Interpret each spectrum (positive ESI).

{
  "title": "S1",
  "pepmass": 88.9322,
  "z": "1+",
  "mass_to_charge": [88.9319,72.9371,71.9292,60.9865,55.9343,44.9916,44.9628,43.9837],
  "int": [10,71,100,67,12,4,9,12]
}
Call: Reads as inorganic or metal-containing ion.

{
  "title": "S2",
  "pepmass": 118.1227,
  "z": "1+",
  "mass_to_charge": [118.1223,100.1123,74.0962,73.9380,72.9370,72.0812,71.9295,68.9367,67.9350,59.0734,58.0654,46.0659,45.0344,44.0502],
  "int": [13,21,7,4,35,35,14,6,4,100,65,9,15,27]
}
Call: Likely N,N-Diethylethanolamine, CCN(CC)CCO (C6H15NO, [M+H]+). Class: Organonitrogen compounds.
Peaks: 44.0502: C2H6N+ (C4H10O lost) | 45.0344: C2H5O+ (C4H11N lost) | 46.0659: C2H8N+ (C4H8O lost) | 58.0654: C3H8N+ (C3H8O lost) | 72.0812: C4H10N+ (C2H6O lost) | 74.0962: C4H12N+ (C2H4O lost) | 100.1123: C6H14N+ (H2O lost) | 118.1223: C6H16NO+ precursor
Chance of each structure for C6H15NO [M+H]+: N,N-Diethylethanolamine, CCN(CC)CCO: 84% | other: 16%

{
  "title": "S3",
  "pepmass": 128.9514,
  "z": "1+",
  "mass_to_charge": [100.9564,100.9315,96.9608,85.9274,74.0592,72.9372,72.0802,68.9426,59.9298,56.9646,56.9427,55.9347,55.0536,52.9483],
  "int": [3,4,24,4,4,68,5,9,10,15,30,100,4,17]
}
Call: Reads as inorganic or metal-containing ion.

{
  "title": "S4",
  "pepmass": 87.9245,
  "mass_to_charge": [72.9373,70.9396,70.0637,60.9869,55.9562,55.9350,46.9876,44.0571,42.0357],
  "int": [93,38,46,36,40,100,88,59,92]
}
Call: Reads as inorganic or metal-containing ion.

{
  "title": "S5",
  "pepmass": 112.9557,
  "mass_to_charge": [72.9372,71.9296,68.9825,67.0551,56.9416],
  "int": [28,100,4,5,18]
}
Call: Reads as inorganic or metal-containing ion.

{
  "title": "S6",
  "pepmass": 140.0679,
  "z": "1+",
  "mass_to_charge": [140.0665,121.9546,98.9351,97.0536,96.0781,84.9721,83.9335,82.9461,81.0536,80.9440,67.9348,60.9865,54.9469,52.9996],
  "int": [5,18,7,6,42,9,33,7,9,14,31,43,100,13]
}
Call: Ion formula probably C5H11NNaO2+. The call may need more than this one scan. Much of the strong signal is not assigned to this ion.

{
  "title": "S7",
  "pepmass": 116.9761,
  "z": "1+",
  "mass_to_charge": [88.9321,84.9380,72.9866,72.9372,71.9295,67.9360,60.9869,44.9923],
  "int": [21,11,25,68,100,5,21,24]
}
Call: Reads as inorganic or metal-containing ion.

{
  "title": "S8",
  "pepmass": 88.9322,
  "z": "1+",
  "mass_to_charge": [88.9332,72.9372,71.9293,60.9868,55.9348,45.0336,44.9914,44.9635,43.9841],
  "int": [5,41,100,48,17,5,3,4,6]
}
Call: Reads as inorganic or metal-containing ion.

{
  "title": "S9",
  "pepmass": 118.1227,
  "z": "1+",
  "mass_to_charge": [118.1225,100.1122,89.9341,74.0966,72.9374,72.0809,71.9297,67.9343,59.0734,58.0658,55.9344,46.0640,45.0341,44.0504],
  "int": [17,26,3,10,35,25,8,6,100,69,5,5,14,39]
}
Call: Likely N,N-Diethylethanolamine, CCN(CC)CCO (C6H15NO, [M+H]+). Class: Organonitrogen compounds.
Peaks: 44.0504: C2H6N+ (C4H10O lost) | 45.0341: C2H5O+ (C4H11N lost) | 58.0658: C3H8N+ (C3H8O lost) | 72.0809: C4H10N+ (C2H6O lost) | 74.0966: C4H12N+ (C2H4O lost) | 100.1122: C6H14N+ (H2O lost) | 118.1225: C6H16NO+ precursor
Chance of each structure for C6H15NO [M+H]+: N,N-Diethylethanolamine, CCN(CC)CCO: 83% | other: 17%

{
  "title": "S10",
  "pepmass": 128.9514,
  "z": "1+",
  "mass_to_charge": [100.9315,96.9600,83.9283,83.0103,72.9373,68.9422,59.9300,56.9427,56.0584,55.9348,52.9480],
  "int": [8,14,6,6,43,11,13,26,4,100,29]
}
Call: Reads as inorganic or metal-containing ion.

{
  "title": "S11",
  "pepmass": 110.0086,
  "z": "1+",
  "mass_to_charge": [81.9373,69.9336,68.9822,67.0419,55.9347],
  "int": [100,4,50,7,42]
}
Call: Reads as inorganic or metal-containing ion.

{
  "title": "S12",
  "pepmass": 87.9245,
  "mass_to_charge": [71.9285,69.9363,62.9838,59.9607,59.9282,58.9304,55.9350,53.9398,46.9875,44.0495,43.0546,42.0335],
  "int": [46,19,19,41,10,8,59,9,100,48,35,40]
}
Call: Reads as inorganic or metal-containing ion.

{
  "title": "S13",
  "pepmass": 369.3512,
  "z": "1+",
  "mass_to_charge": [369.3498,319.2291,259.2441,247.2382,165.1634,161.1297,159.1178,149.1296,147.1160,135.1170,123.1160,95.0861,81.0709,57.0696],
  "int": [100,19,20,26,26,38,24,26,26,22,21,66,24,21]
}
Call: Tentatively Cholesterol, CC(C)CCCC(C)C1CCC2C3CC=C4CC(O)CCC4(C)C3CCC12C or a related isomer (C27H46O, [M+H-H2O]+).

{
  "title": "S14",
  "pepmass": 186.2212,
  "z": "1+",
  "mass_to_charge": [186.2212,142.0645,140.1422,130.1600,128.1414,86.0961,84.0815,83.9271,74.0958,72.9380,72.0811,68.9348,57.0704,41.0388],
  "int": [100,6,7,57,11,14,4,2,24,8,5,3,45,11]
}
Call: Ion formula probably C12H28N+. The call may need more than this one scan.
Peaks: 41.0388: C3H5+ | 57.0704: C4H9+ | 72.0811: C4H10N+ | 74.0958: C4H12N+ | 86.0961: C5H12N+ | 186.2212: C12H28N+ precursor

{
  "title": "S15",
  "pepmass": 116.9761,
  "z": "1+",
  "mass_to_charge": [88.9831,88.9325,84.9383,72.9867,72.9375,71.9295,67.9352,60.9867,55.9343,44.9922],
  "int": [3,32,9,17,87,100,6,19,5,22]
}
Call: Reads as inorganic or metal-containing ion.

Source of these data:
Source: Homo sapiens
Acquired on: 6545 Q-TOF LC/MS
Data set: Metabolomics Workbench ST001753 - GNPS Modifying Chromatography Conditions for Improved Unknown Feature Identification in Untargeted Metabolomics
